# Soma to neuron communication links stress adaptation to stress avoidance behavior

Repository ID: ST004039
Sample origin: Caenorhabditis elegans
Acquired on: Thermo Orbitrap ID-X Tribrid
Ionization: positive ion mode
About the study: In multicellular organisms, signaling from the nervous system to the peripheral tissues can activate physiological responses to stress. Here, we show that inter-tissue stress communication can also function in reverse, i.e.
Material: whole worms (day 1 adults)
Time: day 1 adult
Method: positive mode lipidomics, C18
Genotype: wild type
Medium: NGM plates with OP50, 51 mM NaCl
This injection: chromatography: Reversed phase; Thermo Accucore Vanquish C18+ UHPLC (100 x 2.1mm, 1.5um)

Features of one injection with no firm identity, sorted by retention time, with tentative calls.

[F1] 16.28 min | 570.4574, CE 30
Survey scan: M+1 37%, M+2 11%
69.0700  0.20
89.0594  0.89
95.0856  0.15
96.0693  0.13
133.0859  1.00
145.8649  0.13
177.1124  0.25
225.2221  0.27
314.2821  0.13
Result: C29H64NO9+; most likely C29H60O9 as [M+NH4]+. No structure assigned. (p = 0.88).
Peaks:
177.1124 C8H17O4+
133.0859 C6H13O3+
95.0856 C7H11+
89.0594 C4H9O2+
69.0700 C5H9+
Structure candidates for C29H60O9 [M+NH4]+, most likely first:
11% CCCCCCCCCCCCCOCCOCCOCCOCCOCCOCCOCCOCCO
10% CCCCCCCCCCCC(C)OCCOCCOCCOCCOCCOCCOCCOCCO
5% CCCCCCCCCCOCCOCCOCCOCCOCCOCCOCCOCCOC(C)C
3% CC(C)CCCCCCCCCCOCCOCCOCCOCCOCCOCCOCCOCCO
71% none of these

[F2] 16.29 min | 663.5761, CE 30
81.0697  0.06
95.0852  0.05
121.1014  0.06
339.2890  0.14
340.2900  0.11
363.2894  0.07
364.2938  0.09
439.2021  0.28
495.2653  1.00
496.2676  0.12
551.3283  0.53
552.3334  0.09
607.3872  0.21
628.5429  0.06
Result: Ion formula C41H76NO5+; adduct and structure open. The selected precursor is its M+1 isotope peak. The spectrum may be mixed.

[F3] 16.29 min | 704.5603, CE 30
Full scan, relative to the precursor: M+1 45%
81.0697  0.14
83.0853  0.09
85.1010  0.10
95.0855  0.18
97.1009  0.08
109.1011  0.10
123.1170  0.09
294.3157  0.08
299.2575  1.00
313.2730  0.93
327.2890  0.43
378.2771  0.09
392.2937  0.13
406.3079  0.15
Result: Tentatively the lipid PE O-34:1 (C39H78NO7P, [M+H]+). (p = 0.96).
Peaks:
406.3079 C21H45NO4P+
378.2771 C19H41NO4P+
327.2890 C20H39O3+
313.2730 C19H37O3+
299.2575 C18H35O3+
294.3157 C20H40N+
123.1170 C9H15+
109.1011 C8H13+
97.1009 C7H13+
95.0855 C7H11+
85.1010 C6H13+
83.0853 C6H11+
81.0697 C6H9+

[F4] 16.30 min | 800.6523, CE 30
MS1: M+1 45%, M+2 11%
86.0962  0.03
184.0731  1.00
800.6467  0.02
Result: C46H91NO7P+; most likely C46H90NO7P as [M+H]+. No structure assigned. (p = 0.89).
Peaks:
800.6467 C46H91NO7P+ precursor
184.0731 C5H15NO4P+

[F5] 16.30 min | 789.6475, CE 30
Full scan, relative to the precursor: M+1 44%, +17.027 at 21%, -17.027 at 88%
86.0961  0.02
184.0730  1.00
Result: Best ion formula, uncertain: C44H90N2O7P+. (p = 0.78).
Peaks:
184.0730 C5H15NO4P+

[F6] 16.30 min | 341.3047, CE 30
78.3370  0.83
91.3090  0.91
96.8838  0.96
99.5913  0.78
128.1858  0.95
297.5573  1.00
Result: Ion formula C21H41O3+; adduct and structure open. A better scan would help confirm this. Much of the strong signal is not assigned to this ion. The spectrum may be mixed.

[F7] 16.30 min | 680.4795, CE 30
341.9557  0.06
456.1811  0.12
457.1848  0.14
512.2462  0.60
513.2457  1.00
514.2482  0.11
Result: Best ion formula, uncertain: C42H67NO4P+. A better scan would help confirm this. Much of the strong signal is not assigned to this ion. The spectrum may be mixed.

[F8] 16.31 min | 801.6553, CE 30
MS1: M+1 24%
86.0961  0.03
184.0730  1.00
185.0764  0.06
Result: Likely the lipid PC O-38:2 (C46H90NO7P, [M+H]+). The selected precursor is its M+1 isotope peak. (p = 0.83)

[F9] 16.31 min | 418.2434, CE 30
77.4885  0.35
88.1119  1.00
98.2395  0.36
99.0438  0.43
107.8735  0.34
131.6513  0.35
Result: Best ion formula, uncertain: C20H36NO8+. (p = 0.51) The spectrum may be mixed.
Peaks:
99.0438 C5H7O2+
88.1119 C5H14N+

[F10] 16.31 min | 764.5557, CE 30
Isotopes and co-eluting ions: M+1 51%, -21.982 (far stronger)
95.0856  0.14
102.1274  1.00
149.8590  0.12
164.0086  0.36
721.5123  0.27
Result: Best ion formula, uncertain: C42H80NNaO7P+.
Peaks:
721.5123 C40H75NaO7P+ (C2H5N lost)
164.0086 C2H8NNaO4P+
102.1274 C6H16N+
95.0856 C7H11+

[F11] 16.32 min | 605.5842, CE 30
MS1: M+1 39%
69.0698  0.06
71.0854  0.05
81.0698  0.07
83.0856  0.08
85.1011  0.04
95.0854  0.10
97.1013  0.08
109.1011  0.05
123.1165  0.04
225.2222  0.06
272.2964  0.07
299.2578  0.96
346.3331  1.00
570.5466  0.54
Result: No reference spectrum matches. Formula: undetermined. Neutral losses: H2O + NH3 to 570.5466. Fragments with one fitting formula: 97.1013 C7H13+, 95.0854 C7H11+, 83.0856 C6H11+, 81.0698 C6H9+, 71.0854 C5H11+, 69.0698 C5H9+.

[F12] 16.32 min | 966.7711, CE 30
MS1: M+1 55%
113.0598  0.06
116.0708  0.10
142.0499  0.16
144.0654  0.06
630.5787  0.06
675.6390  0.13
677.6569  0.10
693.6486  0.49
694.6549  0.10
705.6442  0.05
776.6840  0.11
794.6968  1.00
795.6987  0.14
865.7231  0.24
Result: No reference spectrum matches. Formula: undetermined. Fragments with one fitting formula: 144.0654 C6H10NO3+, 142.0499 C6H8NO3+, 116.0708 C5H10NO2+, 113.0598 C6H9O2+.

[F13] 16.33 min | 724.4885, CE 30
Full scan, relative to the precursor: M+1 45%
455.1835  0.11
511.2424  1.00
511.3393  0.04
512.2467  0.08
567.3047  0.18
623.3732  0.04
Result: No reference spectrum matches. Candidate ion formulas, none certain: C38H72NNaO8P+, score 0.21.

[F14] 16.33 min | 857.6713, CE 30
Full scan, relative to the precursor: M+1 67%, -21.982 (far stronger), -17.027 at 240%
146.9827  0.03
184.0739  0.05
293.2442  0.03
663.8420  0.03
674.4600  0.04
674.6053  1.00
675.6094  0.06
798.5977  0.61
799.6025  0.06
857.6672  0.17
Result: C46H95N2NaO8P+; most likely C46H95N2O8P as [M+Na]+. No structure assigned. (p = 0.75).
Peaks:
857.6672 C46H95N2NaO8P+ precursor
798.5977 C43H86NNaO8P+ (C3H9N lost)
184.0739 C5H15NO4P+

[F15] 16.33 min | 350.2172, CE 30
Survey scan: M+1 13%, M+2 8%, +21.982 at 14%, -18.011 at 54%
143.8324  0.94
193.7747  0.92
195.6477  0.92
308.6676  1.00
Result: Best ion formula, uncertain: C16H32NO7+. A better scan would help confirm this. Much of the strong signal is not assigned to this ion.
